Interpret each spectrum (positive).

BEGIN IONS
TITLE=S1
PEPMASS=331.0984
91.052 1
105.032 14
123.042 1 C5H8NaO2+
131.049 1 C9H7O+
137.057 1 C6H10NaO2+
149.057 2 C7H10NaO2+
169.046 1 C6H10NaO4+
175.073 1 C9H12NaO2+
177.052 4 C8H10NaO3+
191.070 3 C11H11O3+
193.037 1
196.065 1
203.066 3
203.142 1
229.083 1
233.079 2
245.102 1
251.089 3 C11H16NaO5+ (loss of CH4O4)
257.078 1
279.046 2
279.075 1
287.109 4 C11H20NaO7+ (loss of CO2)
293.103 1
297.061 3
311.111 12
312.111 3
321.088 1
331.099 100 precursor
END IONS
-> Best ion formula, uncertain: C12H20NaO9+. Another ion of the same compound would help confirm this. It comes off at 85 s.

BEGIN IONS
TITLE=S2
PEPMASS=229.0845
86.098 1
115.052 2
116.072 1
117.069 2 C9H9+
124.075 2
129.068 1
145.058 1
147.046 3
158.070 2
159.045 3 C10H7O2+ (loss of C4H6O)
169.038 1
173.060 2 C11H9O2+ (loss of C3H4O)
175.039 16 C10H7O3+ (loss of C4H6)
176.041 1
177.010 2
183.084 1
185.058 1
186.063 2
186.953 2
187.036 5
188.036 1
189.061 1
197.063 2
209.042 2
211.070 4
214.061 3
223.077 1
229.085 100 precursor
END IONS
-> Best ion formula, uncertain: C14H13O3+. It comes off at 86 s.
Possible structures (probability): 0.14 angenomalin, C=C(C)C1Cc2c(ccc3ccc(=O)oc23)O1 as [M+H]+ | 0.04 Marmesin, CC(C)(O)C1Cc2cc3ccc(=O)oc3cc2O1 as [M+H-H2O]+ | 0.04 2-prop-1-en-2-yl-2,3-dihydrofuro[2,3-g]chromen-6-one, C=C(C)C1Cc2cc3oc(=O)ccc3cc2O1 as [M+H]+ | 0.78 not listed

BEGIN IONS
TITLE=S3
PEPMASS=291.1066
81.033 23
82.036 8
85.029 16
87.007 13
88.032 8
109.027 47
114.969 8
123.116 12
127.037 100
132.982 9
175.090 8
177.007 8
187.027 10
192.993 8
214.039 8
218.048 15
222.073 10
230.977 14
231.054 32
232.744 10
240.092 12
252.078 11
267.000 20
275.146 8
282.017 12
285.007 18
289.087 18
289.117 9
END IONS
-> Ion formula C12H19O8+; adduct and structure open. This scan alone may not settle the call. Some main peaks are unassigned, so the spectrum may be mixed. It comes off at 86 s.

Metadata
Species: Citrus sinensis
Instrument: maXis 4G
Preparation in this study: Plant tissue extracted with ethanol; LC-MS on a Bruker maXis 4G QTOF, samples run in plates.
Sample: genotype: rootstock: Sour Orange; material: Leaf; health: Sick; hlb disease rating: 3.5; strain: Parson Brown
Data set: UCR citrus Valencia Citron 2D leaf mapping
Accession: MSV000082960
